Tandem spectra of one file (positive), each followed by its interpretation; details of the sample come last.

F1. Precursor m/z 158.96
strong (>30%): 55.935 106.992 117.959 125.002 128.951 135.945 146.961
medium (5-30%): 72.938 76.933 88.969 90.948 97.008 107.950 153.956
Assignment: Reads as inorganic or metal-containing ion. Estimated probability 0.80. Observed at 267 s.

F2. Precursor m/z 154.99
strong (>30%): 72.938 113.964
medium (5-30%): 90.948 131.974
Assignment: Reads as inorganic or metal-containing ion. Estimated probability 0.80. Observed at 267 s.

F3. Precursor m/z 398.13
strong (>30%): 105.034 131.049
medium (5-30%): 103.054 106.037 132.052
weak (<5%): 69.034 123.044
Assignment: Ion formula probably C22H21O7+. What was isolated is the M+1 isotope of that ion. Estimated probability 0.57. Observed at 270 s.

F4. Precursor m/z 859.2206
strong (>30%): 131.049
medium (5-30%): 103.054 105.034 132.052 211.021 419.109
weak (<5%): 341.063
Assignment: By mass alone: 131.049 C9H7O+, 103.054 C8H7+. Observed at 267 s.

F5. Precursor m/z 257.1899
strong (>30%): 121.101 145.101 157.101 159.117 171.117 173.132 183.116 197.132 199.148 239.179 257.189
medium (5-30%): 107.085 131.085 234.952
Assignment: By mass alone: 173.132 C13H17+, 171.117 C13H15+, 159.117 C12H15+, 157.101 C12H13+, 145.101 C11H13+, 131.085 C10H11+, 121.101 C9H13+, 107.085 C8H11+. Observed at 267 s.

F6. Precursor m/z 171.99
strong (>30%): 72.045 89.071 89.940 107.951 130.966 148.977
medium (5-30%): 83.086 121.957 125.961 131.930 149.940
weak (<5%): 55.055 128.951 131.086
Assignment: Reads as inorganic or metal-containing ion. Estimated probability 0.80. Observed at 268 s.

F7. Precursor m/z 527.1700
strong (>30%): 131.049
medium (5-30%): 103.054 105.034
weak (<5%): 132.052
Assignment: By mass alone: 103.054 C8H7+. Observed at 268 s.

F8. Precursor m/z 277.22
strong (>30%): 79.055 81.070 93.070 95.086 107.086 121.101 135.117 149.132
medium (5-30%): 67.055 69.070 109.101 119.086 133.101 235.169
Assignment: By mass alone: 69.070 C5H9+, 67.055 C5H7+. Observed at 268 s.

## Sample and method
Organism: Euphorbiaceae
MS platform: Q-Exactive Plus
Preparation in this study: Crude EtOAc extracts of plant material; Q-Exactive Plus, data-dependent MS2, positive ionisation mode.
This injection: material: plant crude extract; extract: ethyl acetate; setting: New Caledonia; method: Q-Exactive Plus, ddMS2, positive mode
Dataset: New Caledonian Euphorbiaceae part1
